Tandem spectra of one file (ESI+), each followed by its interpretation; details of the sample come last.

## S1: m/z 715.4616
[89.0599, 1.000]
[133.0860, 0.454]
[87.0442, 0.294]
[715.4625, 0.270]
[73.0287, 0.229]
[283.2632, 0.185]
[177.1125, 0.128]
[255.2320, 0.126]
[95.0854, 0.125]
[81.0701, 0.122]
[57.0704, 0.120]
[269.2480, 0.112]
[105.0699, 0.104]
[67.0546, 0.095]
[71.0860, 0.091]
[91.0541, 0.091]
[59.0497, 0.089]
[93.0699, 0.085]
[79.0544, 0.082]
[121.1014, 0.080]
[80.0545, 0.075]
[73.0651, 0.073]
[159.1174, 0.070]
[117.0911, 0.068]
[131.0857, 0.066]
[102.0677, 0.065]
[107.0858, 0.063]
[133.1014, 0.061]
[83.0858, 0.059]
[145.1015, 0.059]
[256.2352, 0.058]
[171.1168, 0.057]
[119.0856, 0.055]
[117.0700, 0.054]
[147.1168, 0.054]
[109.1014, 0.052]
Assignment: Tentative formulas, best first: C38H67O12+ (97% of fragment height). The first would be C38H66O12 as [M+H]+. If C38H67O12+: fragments: 283.2632 C18H35O2+, 269.2480 C17H33O2+, 255.2320 C16H31O2+, 171.1168 C13H15+, 159.1174 C12H15+, 147.1168 C11H15+, 145.1015 C11H13+, 131.0857 C10H11+, 121.1014 C9H13+, 119.0856 C9H11+, 117.0911 C6H13O2+, 117.0700 C9H9+, 109.1014 C8H13+, 107.0858 C8H11+, 105.0699 C8H9+, 95.0854 C7H11+, 93.0699 C7H9+, 91.0541 C7H7+, 89.0599 C4H9O2+, 87.0442 C4H7O2+, 83.0858 C6H11+, 81.0701 C6H9+, 79.0544 C6H7+, 73.0651 C4H9O+, 73.0287 C3H5O2+, 71.0860 C5H11+, 67.0546 C5H7+, 59.0497 C3H7O+, 57.0704 C4H9+. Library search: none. RT 7.8 min.

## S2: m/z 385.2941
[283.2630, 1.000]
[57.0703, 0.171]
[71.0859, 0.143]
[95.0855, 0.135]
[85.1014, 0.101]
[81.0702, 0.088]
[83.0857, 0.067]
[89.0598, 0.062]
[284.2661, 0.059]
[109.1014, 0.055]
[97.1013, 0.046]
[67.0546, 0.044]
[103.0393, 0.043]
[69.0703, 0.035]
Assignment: Tentative formulas, best first: C22H41O5+ (95% of fragment height). The first would be C22H40O5 as [M+H]+. If C22H41O5+: peaks explained: 283.2630 C18H35O2+, 109.1014 C8H13+, 103.0393 C4H7O3+, 97.1013 C7H13+, 95.0855 C7H11+, 85.1014 C6H13+, 83.0857 C6H11+, 81.0702 C6H9+, 71.0859 C5H11+, 67.0546 C5H7+, 57.0703 C4H9+. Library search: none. RT 8.3 min.

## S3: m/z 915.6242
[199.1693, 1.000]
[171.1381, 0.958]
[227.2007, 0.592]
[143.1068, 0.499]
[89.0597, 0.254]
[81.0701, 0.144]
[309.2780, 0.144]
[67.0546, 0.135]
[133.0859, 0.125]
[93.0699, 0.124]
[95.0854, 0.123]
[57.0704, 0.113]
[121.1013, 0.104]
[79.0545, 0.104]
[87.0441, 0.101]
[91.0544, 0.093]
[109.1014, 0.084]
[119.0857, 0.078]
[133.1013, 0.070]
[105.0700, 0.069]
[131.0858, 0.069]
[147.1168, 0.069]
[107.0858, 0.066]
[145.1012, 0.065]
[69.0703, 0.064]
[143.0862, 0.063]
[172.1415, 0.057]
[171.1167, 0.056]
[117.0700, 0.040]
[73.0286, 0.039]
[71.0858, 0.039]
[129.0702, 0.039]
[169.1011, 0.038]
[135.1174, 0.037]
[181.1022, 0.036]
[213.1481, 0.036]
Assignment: By mass alone: 171.1381 C10H19O2+, 171.1167 C13H15+, 147.1168 C11H15+, 145.1012 C11H13+, 143.1068 C8H15O2+, 143.0862 C11H11+, 131.0858 C10H11+, 121.1013 C9H13+, 119.0857 C9H11+, 109.1014 C8H13+, 107.0858 C8H11+, 105.0700 C8H9+, 95.0854 C7H11+, 93.0699 C7H9+, 91.0544 C7H7+, 89.0597 C4H9O2+, 87.0441 C4H7O2+, 81.0701 C6H9+, 79.0545 C6H7+, 69.0703 C5H9+, 67.0546 C5H7+, 57.0704 C4H9+. Commonly read as 89.0597 (polyethylene glycol unit), though other structures fit. No confident formula. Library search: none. RT 8.1 min.

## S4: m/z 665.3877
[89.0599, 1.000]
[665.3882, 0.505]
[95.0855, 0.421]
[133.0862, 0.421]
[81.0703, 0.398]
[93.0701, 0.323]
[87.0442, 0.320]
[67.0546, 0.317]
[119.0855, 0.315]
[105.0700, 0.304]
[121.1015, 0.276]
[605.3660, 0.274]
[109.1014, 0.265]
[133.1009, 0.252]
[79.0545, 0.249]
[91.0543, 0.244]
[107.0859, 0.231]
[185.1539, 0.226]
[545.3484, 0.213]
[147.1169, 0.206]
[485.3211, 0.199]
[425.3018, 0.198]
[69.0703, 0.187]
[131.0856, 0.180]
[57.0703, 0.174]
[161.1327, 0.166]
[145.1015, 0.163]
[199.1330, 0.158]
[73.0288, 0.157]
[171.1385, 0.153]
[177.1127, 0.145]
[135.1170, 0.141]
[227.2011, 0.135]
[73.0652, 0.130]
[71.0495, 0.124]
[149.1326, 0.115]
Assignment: Neutral losses: C2H4O2 to 605.3660. By mass alone: 171.1385 C10H19O2+, 161.1327 C12H17+, 149.1326 C11H17+, 147.1169 C11H15+, 145.1015 C11H13+, 135.1170 C10H15+, 131.0856 C10H11+, 121.1015 C9H13+, 119.0855 C9H11+, 109.1014 C8H13+, 107.0859 C8H11+, 105.0700 C8H9+, 95.0855 C7H11+, 93.0701 C7H9+, 91.0543 C7H7+, 89.0599 C4H9O2+, 87.0442 C4H7O2+, 81.0703 C6H9+, 79.0545 C6H7+, 73.0652 C4H9O+, 73.0288 C3H5O2+, 71.0495 C4H7O+, 69.0703 C5H9+, 67.0546 C5H7+, 57.0703 C4H9+. Commonly read as 91.0543 (benzyl or tropylium), 89.0599 (polyethylene glycol unit), though other structures fit. No confident formula. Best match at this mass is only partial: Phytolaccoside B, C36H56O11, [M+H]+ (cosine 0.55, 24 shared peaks). RT 7.6 min.

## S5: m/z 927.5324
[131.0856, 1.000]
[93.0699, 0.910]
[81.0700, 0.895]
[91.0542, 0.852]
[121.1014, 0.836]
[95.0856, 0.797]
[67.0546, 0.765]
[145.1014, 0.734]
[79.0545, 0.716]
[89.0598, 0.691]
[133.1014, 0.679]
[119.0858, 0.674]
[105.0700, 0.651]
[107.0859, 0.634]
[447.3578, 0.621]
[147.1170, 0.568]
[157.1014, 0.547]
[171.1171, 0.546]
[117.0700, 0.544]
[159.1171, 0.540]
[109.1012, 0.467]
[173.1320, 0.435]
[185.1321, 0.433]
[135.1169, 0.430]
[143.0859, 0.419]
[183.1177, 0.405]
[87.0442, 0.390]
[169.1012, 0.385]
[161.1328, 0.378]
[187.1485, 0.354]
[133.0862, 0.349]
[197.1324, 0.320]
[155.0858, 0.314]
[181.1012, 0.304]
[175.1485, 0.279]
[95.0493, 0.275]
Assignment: By mass alone: 173.1320 C13H17+, 171.1171 C13H15+, 169.1012 C13H13+, 161.1328 C12H17+, 159.1171 C12H15+, 157.1014 C12H13+, 155.0858 C12H11+, 147.1170 C11H15+, 145.1014 C11H13+, 143.0859 C11H11+, 135.1169 C10H15+, 131.0856 C10H11+, 121.1014 C9H13+, 119.0858 C9H11+, 117.0700 C9H9+, 109.1012 C8H13+, 107.0859 C8H11+, 105.0700 C8H9+, 95.0856 C7H11+, 95.0493 C6H7O+, 93.0699 C7H9+, 91.0542 C7H7+, 89.0598 C4H9O2+, 87.0442 C4H7O2+, 81.0700 C6H9+, 79.0545 C6H7+, 67.0546 C5H7+. Commonly read as 91.0542 (benzyl or tropylium), 89.0598 (polyethylene glycol unit), though other structures fit. No confident formula. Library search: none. RT 7.6 min.

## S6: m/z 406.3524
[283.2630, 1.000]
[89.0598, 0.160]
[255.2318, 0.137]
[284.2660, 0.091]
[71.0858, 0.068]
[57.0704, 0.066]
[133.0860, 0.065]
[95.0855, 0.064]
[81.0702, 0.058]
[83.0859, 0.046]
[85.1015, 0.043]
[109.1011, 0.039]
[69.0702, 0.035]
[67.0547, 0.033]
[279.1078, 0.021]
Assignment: C22H48NO5+; most likely C22H44O5 as [M+NH4]+. No structure assigned. Some main peaks are unassigned, so the spectrum may be mixed. RT 8.3 min.

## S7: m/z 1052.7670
[89.0598, 1.000] "C4H9O2+"
[133.0860, 0.511]
[87.0442, 0.309] "C4H7O2+"
[71.0858, 0.279] "C5H11+"
[57.0704, 0.223] "C4H9+"
[85.1014, 0.153] "C6H13+"
[117.0909, 0.134] "C6H13O2+"
[73.0651, 0.131] "C4H9O+"
[177.1126, 0.117]
[81.0702, 0.079] "C6H9+"
[95.0856, 0.069] "C7H11+"
[447.3474, 0.065] "C28H47O4+"
[91.0543, 0.064] "C7H7+"
[67.0545, 0.063] "C5H7+"
[73.0286, 0.061] "C3H5O2+"
[93.0702, 0.058] "C7H9+"
[117.0699, 0.056] "C9H9+"
[97.1011, 0.055] "C7H13+"
[131.0854, 0.054] "C10H11+"
[119.0855, 0.054] "C9H11+"
[121.1014, 0.052] "C9H13+"
[145.1013, 0.052] "C11H13+"
[69.0701, 0.051] "C5H9+"
[185.1328, 0.030]
[55.0548, 0.029]
[83.0856, 0.029]
[79.0544, 0.029]
[131.0701, 0.025]
[171.1174, 0.025]
[111.1171, 0.024]
[107.0700, 0.024]
[107.0854, 0.022]
[183.1174, 0.022]
[159.1173, 0.022]
[175.0961, 0.021]
[157.1021, 0.021]
Assignment: [M+NH4]+ of C52H106O19; a weak lead is CCCCCCCCCCCCCCCCOCCOCCOCCOCCOCCOCCOCCOCCOCCOCCOCCOCCOCCOCCOCCOCCOCCOCCO or something close to it. Likely class: Organooxygen compounds. (p = 0.61). RT 8.3 min.
Candidates for C52H106O19 [M+NH4]+, with the chance of each: CCCCCCCCCCCCCCCCOCCOCCOCCOCCOCCOCCOCCOCCOCCOCCOCCOCCOCCOCCOCCOCCOCCOCCO 61% | other 39%

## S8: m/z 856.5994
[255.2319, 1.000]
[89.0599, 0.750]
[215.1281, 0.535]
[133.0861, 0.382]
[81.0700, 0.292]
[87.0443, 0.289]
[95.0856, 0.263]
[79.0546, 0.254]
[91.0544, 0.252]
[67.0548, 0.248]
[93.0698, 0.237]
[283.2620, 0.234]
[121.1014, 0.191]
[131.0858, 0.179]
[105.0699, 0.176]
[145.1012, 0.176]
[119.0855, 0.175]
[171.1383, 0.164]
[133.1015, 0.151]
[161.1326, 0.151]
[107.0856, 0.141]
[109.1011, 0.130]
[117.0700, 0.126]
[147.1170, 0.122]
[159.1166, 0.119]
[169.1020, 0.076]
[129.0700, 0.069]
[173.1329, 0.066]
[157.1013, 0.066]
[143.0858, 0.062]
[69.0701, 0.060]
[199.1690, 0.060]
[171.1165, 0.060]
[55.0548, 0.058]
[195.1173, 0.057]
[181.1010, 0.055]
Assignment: By mass alone: 173.1329 C13H17+, 171.1383 C10H19O2+, 171.1165 C13H15+, 169.1020 C13H13+, 161.1326 C12H17+, 159.1166 C12H15+, 157.1013 C12H13+, 147.1170 C11H15+, 145.1012 C11H13+, 143.0858 C11H11+, 131.0858 C10H11+, 129.0700 C10H9+, 121.1014 C9H13+, 119.0855 C9H11+, 117.0700 C9H9+, 109.1011 C8H13+, 107.0856 C8H11+, 105.0699 C8H9+, 95.0856 C7H11+, 93.0698 C7H9+, 91.0544 C7H7+, 89.0599 C4H9O2+, 87.0443 C4H7O2+, 81.0700 C6H9+, 79.0546 C6H7+, 69.0701 C5H9+, 67.0548 C5H7+, 55.0548 C4H7+. Commonly read as 91.0544 (benzyl or tropylium), 89.0599 (polyethylene glycol unit), though other structures fit. No confident formula. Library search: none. RT 8.1 min.

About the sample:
Mass spectrometer: Q Exactive
Run type: blank
Method: C18 RP-UHPLC Q Exactive positive
Data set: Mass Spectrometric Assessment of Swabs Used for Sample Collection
